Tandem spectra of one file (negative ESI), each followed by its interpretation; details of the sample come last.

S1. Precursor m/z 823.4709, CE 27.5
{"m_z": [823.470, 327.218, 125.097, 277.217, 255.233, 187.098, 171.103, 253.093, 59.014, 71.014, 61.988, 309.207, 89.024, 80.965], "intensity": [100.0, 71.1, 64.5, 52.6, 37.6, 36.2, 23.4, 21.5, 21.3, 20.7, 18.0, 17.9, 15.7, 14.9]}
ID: Ion formula probably C40H71O17-.
Peak formulas, by exact mass: 59.014 = C2H3O2-; 71.014 = C3H3O2-; 89.024 = C3H5O3-; 125.097 = C8H13O-; 171.103 = C9H15O3-; 187.098 = C9H15O4-; 253.093 = C9H17O8-; 255.233 = C16H31O2-; 277.217 = C18H29O2-; 309.207 = C18H29O4-; 327.218 = C18H31O5-; 823.470 = C40H71O17- (precursor)

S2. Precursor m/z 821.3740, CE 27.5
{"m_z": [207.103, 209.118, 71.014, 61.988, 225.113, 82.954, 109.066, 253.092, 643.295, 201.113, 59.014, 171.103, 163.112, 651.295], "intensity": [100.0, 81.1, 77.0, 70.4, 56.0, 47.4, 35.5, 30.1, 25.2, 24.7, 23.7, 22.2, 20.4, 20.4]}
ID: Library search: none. No confident formula. Low-mass fragments fit 171.103 C9H15O3-, 109.066 C7H9O-, 71.014 C3H3O2-, 59.014 C2H3O2-.

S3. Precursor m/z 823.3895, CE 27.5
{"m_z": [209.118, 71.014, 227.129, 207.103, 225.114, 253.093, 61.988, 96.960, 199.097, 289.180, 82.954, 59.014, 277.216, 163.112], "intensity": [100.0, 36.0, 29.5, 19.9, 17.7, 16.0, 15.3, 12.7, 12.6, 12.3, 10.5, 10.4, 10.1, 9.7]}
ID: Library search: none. No confident formula. Low-mass fragments fit 71.014 C3H3O2-, 59.014 C2H3O2-.

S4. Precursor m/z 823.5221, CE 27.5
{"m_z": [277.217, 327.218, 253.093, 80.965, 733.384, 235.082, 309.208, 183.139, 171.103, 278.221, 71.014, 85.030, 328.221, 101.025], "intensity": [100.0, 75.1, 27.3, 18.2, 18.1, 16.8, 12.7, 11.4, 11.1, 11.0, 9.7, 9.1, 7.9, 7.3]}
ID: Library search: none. No confident formula. Low-mass fragments fit 171.103 C9H15O3-, 101.025 C4H5O3-, 85.030 C4H5O2-, 71.014 C3H3O2-.

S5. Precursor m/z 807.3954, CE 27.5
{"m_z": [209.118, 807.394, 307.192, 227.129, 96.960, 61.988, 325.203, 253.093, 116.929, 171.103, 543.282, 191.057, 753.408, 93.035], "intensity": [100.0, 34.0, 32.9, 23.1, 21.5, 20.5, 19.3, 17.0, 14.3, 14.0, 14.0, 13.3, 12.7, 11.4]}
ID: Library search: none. No confident formula. Low-mass fragments fit 171.103 C9H15O3-, 93.035 C6H5O-.

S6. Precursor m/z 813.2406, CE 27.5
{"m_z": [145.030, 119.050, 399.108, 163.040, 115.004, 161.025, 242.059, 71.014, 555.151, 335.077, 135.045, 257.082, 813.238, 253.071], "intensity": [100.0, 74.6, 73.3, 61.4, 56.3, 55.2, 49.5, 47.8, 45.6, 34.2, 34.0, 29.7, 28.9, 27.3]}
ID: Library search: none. No confident formula. Low-mass fragments fit 115.004 C4H3O4-, 71.014 C3H3O2-.

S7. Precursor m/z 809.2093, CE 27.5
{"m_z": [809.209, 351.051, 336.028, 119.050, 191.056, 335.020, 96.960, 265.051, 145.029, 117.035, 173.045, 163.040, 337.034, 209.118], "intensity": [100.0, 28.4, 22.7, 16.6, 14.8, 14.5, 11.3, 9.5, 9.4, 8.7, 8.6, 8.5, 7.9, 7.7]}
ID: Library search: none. No confident formula.

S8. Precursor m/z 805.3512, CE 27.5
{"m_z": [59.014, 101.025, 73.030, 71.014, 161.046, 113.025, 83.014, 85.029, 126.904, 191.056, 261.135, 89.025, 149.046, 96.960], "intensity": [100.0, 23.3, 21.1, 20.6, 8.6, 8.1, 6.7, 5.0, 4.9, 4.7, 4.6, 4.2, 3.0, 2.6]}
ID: Ion formula probably C37H57O19-.
Peak formulas, by exact mass: 59.014 = C2H3O2-; 71.014 = C3H3O2-; 73.030 = C3H5O2-; 83.014 = C4H3O2-; 85.029 = C4H5O2-; 89.025 = C3H5O3-; 101.025 = C4H5O3-; 113.025 = C5H5O3-; 161.046 = C6H9O5-; 191.056 = C7H11O6-; 261.135 = C12H21O6-

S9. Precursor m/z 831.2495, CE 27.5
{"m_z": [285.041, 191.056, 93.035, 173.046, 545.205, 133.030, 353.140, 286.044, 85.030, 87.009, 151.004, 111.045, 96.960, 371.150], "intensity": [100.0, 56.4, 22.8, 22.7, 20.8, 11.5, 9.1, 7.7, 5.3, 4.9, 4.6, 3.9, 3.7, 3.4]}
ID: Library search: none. No confident formula. Low-mass fragments fit 93.035 C6H5O-, 85.030 C4H5O2-. Often a marker: 93.035 (phenolate); isomers are possible.

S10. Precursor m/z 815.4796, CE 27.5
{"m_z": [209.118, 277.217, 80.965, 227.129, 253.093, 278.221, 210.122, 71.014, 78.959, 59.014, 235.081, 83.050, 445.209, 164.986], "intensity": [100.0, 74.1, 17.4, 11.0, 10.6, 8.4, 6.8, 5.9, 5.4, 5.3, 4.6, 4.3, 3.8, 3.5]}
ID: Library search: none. No confident formula. Low-mass fragments fit 71.014 C3H3O2-, 59.014 C2H3O2-.

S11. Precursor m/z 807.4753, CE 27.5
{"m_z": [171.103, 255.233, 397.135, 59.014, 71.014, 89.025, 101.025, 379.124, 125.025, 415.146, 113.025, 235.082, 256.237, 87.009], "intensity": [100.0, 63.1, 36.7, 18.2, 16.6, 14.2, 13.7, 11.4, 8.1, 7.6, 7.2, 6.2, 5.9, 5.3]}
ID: Likely formula C40H72O16 ([M-H]-, ion C40H71O16-).
Peak formulas, by exact mass: 59.014 = C2H3O2-; 71.014 = C3H3O2-; 87.009 = C3H3O3-; 89.025 = C3H5O3-; 101.025 = C4H5O3-; 113.025 = C5H5O3-; 125.025 = C6H5O3-; 171.103 = C9H15O3-; 235.082 = C9H15O7-; 255.233 = C16H31O2-; 379.124 = C15H23O11-; 397.135 = C15H25O12-; 415.146 = C15H27O13-

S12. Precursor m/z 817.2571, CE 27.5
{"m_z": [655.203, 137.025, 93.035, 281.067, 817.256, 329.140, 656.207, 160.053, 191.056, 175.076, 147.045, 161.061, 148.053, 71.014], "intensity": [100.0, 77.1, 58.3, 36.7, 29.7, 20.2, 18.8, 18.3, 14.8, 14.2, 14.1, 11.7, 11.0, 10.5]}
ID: Likely formula C39H46O19 ([M-H]-, ion C39H45O19-).
Peak formulas, by exact mass: 71.014 = C3H3O2-; 93.035 = C6H5O-; 137.025 = C7H5O3-; 147.045 = C9H7O2-; 148.053 = C9H8O2-•; 160.053 = C10H8O2-•; 161.061 = C10H9O2-; 175.076 = C11H11O2-; 191.056 = C7H11O6-; 281.067 = C13H13O7-; 329.140 = C19H21O5-; 655.203 = C33H35O14-; 817.256 = C39H45O19- (precursor)

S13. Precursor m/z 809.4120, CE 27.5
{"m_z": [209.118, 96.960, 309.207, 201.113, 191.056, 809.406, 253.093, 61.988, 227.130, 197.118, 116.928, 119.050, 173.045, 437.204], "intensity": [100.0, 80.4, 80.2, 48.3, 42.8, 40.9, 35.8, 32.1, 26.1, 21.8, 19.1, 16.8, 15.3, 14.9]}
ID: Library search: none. No confident formula. Low-mass fragments fit 119.050 C8H7O-.

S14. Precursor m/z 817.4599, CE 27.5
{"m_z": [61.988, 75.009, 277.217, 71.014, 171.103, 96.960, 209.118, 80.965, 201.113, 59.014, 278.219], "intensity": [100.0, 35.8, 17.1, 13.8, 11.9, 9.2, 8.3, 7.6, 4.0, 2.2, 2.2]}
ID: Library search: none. No confident formula. Low-mass fragments fit 171.103 C9H15O3-, 75.009 C2H3O3-, 71.014 C3H3O2-.

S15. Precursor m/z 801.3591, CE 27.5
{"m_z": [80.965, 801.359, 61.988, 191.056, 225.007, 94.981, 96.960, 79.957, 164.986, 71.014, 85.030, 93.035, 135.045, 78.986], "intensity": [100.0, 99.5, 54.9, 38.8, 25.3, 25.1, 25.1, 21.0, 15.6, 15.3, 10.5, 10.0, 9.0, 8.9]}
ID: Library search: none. No confident formula. Low-mass fragments fit 93.035 C6H5O-, 85.030 C4H5O2-, 71.014 C3H3O2-.

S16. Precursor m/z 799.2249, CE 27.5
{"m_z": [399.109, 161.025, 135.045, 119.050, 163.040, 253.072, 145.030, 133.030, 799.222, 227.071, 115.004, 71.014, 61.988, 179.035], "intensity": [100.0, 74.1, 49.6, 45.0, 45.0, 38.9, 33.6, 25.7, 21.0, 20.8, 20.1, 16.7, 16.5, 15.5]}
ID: Ion formula probably C42H39O16-.
Peak formulas, by exact mass: 71.014 = C3H3O2-; 115.004 = C4H3O4-; 119.050 = C8H7O-; 133.030 = C8H5O2-; 135.045 = C8H7O2-; 145.030 = C9H5O2-; 161.025 = C9H5O3-; 163.040 = C9H7O3-; 179.035 = C9H7O4-; 227.071 = C14H11O3-; 253.072 = C12H13O6-; 399.109 = C21H19O8-; 799.222 = C42H39O16- (precursor)

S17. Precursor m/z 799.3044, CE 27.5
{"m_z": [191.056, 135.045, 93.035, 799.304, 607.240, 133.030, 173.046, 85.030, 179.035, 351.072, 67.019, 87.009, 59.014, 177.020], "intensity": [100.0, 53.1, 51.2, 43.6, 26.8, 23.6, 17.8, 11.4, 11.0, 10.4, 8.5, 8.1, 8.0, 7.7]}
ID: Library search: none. No confident formula. Low-mass fragments fit 173.046 C7H9O5-, 93.035 C6H5O-, 87.009 C3H3O3-, 85.030 C4H5O2-, 67.019 C4H3O-, 59.014 C2H3O2-. Often a marker: 93.035 (phenolate); isomers are possible.

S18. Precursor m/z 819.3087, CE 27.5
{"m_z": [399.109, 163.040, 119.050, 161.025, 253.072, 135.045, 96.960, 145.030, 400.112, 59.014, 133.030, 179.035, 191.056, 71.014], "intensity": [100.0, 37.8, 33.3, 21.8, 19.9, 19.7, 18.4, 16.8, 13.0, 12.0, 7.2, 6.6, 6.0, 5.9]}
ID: Ion formula probably C40H51O18-.
Peak formulas, by exact mass: 59.014 = C2H3O2-; 71.014 = C3H3O2-; 119.050 = C8H7O-; 133.030 = C8H5O2-; 135.045 = C8H7O2-; 145.030 = C9H5O2-; 161.025 = C9H5O3-; 163.040 = C9H7O3-; 179.035 = C9H7O4-; 191.056 = C7H11O6-; 253.072 = C12H13O6-; 399.109 = C21H19O8-

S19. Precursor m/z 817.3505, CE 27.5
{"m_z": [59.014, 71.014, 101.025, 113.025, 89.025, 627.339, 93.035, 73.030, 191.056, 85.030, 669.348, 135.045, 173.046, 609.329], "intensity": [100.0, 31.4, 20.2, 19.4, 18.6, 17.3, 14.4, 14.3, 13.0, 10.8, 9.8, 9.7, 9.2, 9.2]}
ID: Ion formula probably C38H57O19-.
Peak formulas, by exact mass: 59.014 = C2H3O2-; 71.014 = C3H3O2-; 73.030 = C3H5O2-; 85.030 = C4H5O2-; 89.025 = C3H5O3-; 93.035 = C6H5O-; 101.025 = C4H5O3-; 113.025 = C5H5O3-; 135.045 = C8H7O2-; 173.046 = C7H9O5-; 191.056 = C7H11O6-; 609.329 = C32H49O11-; 627.339 = C32H51O12-

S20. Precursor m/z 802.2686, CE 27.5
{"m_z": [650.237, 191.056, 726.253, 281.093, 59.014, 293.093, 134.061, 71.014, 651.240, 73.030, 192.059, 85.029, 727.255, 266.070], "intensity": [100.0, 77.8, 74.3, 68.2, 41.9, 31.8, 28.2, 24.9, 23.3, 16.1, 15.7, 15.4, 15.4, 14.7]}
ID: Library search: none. No confident formula. Low-mass fragments fit 85.029 C4H5O2-, 73.030 C3H5O2-, 71.014 C3H3O2-, 59.014 C2H3O2-.

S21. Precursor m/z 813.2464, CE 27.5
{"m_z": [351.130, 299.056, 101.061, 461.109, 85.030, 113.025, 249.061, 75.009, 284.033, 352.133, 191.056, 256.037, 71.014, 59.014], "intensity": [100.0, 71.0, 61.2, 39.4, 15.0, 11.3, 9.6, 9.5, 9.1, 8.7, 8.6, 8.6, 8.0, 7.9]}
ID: Ion formula probably C36H45O21-. Class: Flavonoids.
Peak formulas, by exact mass: 59.014 = C2H3O2-; 71.014 = C3H3O2-; 75.009 = C2H3O3-; 85.030 = C4H5O2-; 101.061 = C5H9O2-; 113.025 = C5H5O3-; 191.056 = C7H11O6-; 249.061 = C9H13O8-; 299.056 = C16H11O6-; 351.130 = C14H23O10-; 461.109 = C22H21O11-

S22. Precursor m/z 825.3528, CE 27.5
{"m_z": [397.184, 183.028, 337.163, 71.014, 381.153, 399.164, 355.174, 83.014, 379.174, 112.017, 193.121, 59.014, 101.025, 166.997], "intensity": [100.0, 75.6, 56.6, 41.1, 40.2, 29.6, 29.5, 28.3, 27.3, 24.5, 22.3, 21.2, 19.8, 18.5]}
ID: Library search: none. No confident formula. Low-mass fragments fit 101.025 C4H5O3-, 83.014 C4H3O2-, 71.014 C3H3O2-, 59.014 C2H3O2-.

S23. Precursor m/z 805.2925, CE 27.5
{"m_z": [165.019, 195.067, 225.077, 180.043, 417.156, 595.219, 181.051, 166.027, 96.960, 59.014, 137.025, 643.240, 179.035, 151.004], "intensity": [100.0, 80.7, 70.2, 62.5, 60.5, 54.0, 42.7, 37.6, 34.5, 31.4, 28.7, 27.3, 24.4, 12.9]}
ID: [M-H]- of C39H50O18; a weak lead is COc1cc(C(O)C(CO)Oc2c(OC)cc(C3OCC4C(c5cc(OC)c(OC6OC(CO)C(O)C(O)C6O)c(OC)c5)OCC34)cc2OC)cc(OC)c1O or something close to it.
Peak formulas, by exact mass: 59.014 = C2H3O2-; 137.025 = C7H5O3-; 165.019 = C8H5O4-; 166.027 = C8H6O4-•; 179.035 = C9H7O4-; 180.043 = C9H8O4-•; 181.051 = C9H9O4-; 195.067 = C10H11O4-; 225.077 = C11H13O5-; 417.156 = C22H25O8-; 595.219 = C32H35O11-; 643.240 = C33H39O13-

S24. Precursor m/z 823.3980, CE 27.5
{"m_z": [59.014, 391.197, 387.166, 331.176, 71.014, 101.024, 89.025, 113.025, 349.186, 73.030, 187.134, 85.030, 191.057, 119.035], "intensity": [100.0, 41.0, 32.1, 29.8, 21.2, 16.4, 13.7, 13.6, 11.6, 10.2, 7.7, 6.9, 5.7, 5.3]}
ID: Ion formula probably C38H63O19-.
Peak formulas, by exact mass: 59.014 = C2H3O2-; 71.014 = C3H3O2-; 73.030 = C3H5O2-; 85.030 = C4H5O2-; 89.025 = C3H5O3-; 101.024 = C4H5O3-; 113.025 = C5H5O3-; 119.035 = C4H7O4-; 187.134 = C10H19O3-; 191.057 = C7H11O6-; 331.176 = C16H27O7-; 387.166 = C18H27O9-; 391.197 = C18H31O9-

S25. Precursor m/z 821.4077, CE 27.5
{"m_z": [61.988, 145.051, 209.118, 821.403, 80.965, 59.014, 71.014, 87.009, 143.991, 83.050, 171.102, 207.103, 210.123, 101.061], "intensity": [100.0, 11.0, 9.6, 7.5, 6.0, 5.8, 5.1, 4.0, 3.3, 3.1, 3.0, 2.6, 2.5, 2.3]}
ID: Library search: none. No confident formula. Low-mass fragments fit 145.051 C6H9O4-, 71.014 C3H3O2-, 59.014 C2H3O2-.

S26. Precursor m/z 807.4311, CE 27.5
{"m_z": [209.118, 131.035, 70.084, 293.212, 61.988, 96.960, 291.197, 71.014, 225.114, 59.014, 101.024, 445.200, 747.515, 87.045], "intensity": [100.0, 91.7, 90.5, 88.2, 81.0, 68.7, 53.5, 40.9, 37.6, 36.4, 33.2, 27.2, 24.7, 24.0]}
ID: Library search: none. No confident formula. Low-mass fragments fit 131.035 C5H7O4-, 101.024 C4H5O3-, 87.045 C4H7O2-, 71.014 C3H3O2-, 59.014 C2H3O2-.

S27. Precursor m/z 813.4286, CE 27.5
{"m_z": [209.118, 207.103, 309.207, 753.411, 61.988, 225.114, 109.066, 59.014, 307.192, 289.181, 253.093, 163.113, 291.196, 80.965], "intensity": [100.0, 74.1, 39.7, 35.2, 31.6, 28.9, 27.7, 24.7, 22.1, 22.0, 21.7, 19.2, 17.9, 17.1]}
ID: Ion formula probably C41H65O16-.
Peak formulas, by exact mass: 59.014 = C2H3O2-; 109.066 = C7H9O-; 163.113 = C11H15O-; 207.103 = C12H15O3-; 209.118 = C12H17O3-; 225.114 = C12H17O4-; 253.093 = C9H17O8-; 289.181 = C18H25O3-; 307.192 = C18H27O4-; 309.207 = C18H29O4-

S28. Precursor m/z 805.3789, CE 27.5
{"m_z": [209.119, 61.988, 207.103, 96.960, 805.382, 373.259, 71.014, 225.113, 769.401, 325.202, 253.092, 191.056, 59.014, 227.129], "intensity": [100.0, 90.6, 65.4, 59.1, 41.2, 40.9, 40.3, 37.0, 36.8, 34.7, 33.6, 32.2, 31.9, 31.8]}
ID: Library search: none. No confident formula. Low-mass fragments fit 71.014 C3H3O2-, 59.014 C2H3O2-.

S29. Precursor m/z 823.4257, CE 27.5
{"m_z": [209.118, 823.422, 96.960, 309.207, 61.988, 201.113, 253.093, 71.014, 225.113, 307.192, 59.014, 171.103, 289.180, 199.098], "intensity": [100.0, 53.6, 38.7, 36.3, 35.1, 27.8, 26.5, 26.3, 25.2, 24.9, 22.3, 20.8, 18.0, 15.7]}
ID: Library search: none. No confident formula. Low-mass fragments fit 171.103 C9H15O3-, 71.014 C3H3O2-, 59.014 C2H3O2-.

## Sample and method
Species named by the depositors: Juncus setchuensis
Mass spectrometer: Q Exactive
Data set: Reference metabolome of Juncus setchuensis, several tissues, redundant spectra removed
